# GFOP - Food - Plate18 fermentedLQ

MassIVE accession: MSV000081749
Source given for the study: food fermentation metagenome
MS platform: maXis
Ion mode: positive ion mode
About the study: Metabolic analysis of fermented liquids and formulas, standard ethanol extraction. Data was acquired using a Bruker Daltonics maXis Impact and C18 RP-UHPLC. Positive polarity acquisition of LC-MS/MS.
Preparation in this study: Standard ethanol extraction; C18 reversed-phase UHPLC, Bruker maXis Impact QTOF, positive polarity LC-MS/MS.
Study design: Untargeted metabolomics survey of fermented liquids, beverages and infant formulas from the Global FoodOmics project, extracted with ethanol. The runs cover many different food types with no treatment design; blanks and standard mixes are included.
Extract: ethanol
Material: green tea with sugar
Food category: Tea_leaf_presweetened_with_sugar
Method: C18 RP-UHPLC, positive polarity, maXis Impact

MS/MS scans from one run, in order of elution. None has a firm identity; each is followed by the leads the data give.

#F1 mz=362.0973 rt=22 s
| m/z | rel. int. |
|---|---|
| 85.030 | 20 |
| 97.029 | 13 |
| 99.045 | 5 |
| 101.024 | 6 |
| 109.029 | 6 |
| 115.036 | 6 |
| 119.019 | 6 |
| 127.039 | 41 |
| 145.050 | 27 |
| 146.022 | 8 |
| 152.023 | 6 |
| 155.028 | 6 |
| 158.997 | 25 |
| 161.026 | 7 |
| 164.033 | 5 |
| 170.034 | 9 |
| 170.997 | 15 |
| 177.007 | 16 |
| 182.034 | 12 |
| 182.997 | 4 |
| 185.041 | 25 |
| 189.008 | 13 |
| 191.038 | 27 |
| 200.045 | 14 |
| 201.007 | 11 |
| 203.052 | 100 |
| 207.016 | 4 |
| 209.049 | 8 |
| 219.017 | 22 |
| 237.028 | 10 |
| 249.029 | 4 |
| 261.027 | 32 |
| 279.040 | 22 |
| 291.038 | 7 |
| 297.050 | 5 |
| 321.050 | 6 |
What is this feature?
Losses from the precursor: C6H10O5 to 200.045, C6H12O6 to 182.034. Low-mass fragments fit 127.039 C6H7O3+, 109.029 C6H5O2+, 97.029 C5H5O2+. No confident formula. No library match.

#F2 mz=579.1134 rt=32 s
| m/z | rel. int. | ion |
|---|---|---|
| 123.044 | 8 | C7H7O2+ |
| 139.039 | 100 | C7H7O3+ |
| 140.043 | 8 |  |
| 151.039 | 13 | C8H7O3+ |
| 163.038 | 10 |  |
| 179.034 | 6 | C9H7O4+ |
| 189.055 | 4 | C11H9O3+ |
| 205.050 | 9 | C11H9O4+ |
| 231.028 | 10 | C12H7O5+ |
| 232.036 | 4 |  |
| 233.046 | 7 |  |
| 245.044 | 7 | C13H9O5+ |
| 247.061 | 4 | C13H11O5+ |
| 257.045 | 6 | C14H9O5+ |
| 259.060 | 4 |  |
| 277.001 | 9 |  |
| 299.052 | 8 |  |
| 365.068 | 4 |  |
| 365.102 | 13 | C21H17O6+ |
| 377.070 | 4 |  |
| 383.073 | 5 |  |
| 395.073 | 6 |  |
| 407.080 | 5 |  |
| 409.090 | 7 |  |
| 411.071 | 13 | C21H15O9+ |
| 561.086 | 4 |  |
Which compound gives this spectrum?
Best ion formula, uncertain: C29H23O13+.

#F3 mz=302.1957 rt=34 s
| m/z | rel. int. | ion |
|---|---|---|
| 81.069 | 10 | C6H9+ |
| 102.092 | 100 | C5H12NO+ |
| 123.117 | 37 | C9H15+ |
| 124.119 | 6 |  |
| 128.108 | 16 | C7H14NO+ |
| 255.039 | 7 |  |
| 273.051 | 5 |  |
| 302.195 | 31 | precursor |
Identity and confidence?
Tentatively CC1(C)CC(OC(=O)CCC(=O)O)CC(C)(C)N1CCO (C15H27NO5, [M+H]+).
Chance of each structure for C15H27NO5 [M+H]+: CC1(C)CC(OC(=O)CCC(=O)O)CC(C)(C)N1CCO (0.65); CC1(C)CC(O)CC(C)(C)N1CCOC(=O)CCC(=O)O (0.05); CCON1C(C)(C)CC(OC(=O)CCC(=O)O)CC1(C)C (0.04); CC(O)N1C(C)(C)CC(OC(=O)CCC(=O)O)CC1(C)C (0.03); something else (0.23)

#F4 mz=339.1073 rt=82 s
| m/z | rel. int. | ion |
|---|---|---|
| 91.054 | 3 |  |
| 119.049 | 17 | C8H7O+ |
| 120.053 | 2 |  |
| 147.044 | 100 | C9H7O2+ |
| 148.046 | 12 |  |
| 149.049 | 2 |  |
Best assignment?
[M+H]+ of C16H18O8; a weak lead is 4-P-Coumaroylquinic acid, O=C(C=Cc1ccc(O)cc1)OC1C(O)CC(O)(C(=O)O)CC1O or something close to it.
Chance of each structure for C16H18O8 [M+H]+: O=C(C=Cc1ccc(O)cc1)OC1CC(O)(C(=O)O)CC(O)C1O (0.30); 4-P-Coumaroylquinic acid, O=C(C=Cc1ccc(O)cc1)OC1C(O)CC(O)(C(=O)O)CC1O (0.12); something else (0.58)

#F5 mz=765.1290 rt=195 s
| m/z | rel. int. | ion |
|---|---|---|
| 139.039 | 100 | C7H7O3+ |
| 140.044 | 6 |  |
| 151.038 | 5 | C8H7O3+ |
| 153.018 | 16 | C7H5O4+ |
| 154.019 | 3 |  |
| 163.043 | 4 |  |
| 181.049 | 4 |  |
| 265.033 | 9 |  |
| 353.066 | 5 | C19H13O7+ |
| 397.057 | 11 | C20H13O9+ |
| 398.058 | 3 |  |
| 413.049 | 6 | C20H13O10+ |
| 415.063 | 9 |  |
| 427.065 | 4 |  |
Identity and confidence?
Best ion formula, uncertain: C36H29O19+.

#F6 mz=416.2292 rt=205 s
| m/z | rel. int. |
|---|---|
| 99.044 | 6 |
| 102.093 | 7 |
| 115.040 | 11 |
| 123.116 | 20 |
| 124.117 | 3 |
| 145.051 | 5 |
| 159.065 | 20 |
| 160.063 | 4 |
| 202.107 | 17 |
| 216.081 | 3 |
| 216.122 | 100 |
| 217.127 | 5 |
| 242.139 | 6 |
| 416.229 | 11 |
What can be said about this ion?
C20H34NO8+; most likely C20H33NO8 as [M+H]+. No structure assigned.

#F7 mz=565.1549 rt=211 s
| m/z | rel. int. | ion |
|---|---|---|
| 295.059 | 26 | C17H11O5+ |
| 307.059 | 20 |  |
| 325.071 | 58 | C18H13O6+ |
| 326.075 | 13 |  |
| 337.070 | 42 | C19H13O6+ |
| 349.071 | 30 |  |
| 355.082 | 25 | C19H15O7+ |
| 361.071 | 11 |  |
| 363.085 | 13 |  |
| 367.082 | 12 | C20H15O7+ |
| 379.082 | 99 |  |
| 380.086 | 22 |  |
| 391.082 | 73 |  |
| 392.086 | 19 |  |
| 397.092 | 24 | C21H17O8+ |
| 403.083 | 21 |  |
| 409.092 | 100 |  |
| 410.095 | 29 |  |
| 421.091 | 16 | C23H17O8+ |
| 427.101 | 64 | C22H19O9+ |
| 428.104 | 19 |  |
| 433.092 | 19 | C24H17O8+ |
| 439.102 | 20 | C23H19O9+ |
| 445.100 | 21 | C18H21O13+ |
| 451.103 | 19 | C24H19O9+ |
| 457.106 | 20 |  |
| 463.104 | 14 | C25H19O9+ |
| 469.116 | 18 |  |
| 475.103 | 14 | C26H19O9+ (loss of H10O5) |
| 481.114 | 23 | C25H21O10+ (loss of CH8O4) |
| 493.111 | 26 | C26H21O10+ (loss of H8O4) |
| 499.124 | 23 | C25H23O11+ (loss of CH6O3) |
| 511.122 | 48 | C26H23O11+ (loss of 3 H2O) |
| 512.127 | 15 |  |
| 529.135 | 34 | C26H25O12+ (loss of 2 H2O) |
| 547.145 | 15 | C26H27O13+ (loss of H2O) |
What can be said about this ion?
The ion is C26H29O14+. Class: Flavonoids.

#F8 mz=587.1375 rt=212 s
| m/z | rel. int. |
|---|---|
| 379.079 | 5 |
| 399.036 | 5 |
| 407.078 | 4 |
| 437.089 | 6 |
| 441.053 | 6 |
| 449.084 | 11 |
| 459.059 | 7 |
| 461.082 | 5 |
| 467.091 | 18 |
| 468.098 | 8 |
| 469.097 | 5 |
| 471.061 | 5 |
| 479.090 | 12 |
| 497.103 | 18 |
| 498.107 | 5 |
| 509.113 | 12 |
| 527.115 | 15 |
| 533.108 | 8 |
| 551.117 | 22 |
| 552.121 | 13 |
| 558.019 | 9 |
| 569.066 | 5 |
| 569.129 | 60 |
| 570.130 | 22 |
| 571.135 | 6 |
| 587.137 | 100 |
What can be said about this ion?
The ion is C26H28NaO14+. This ion alone may not settle the call.
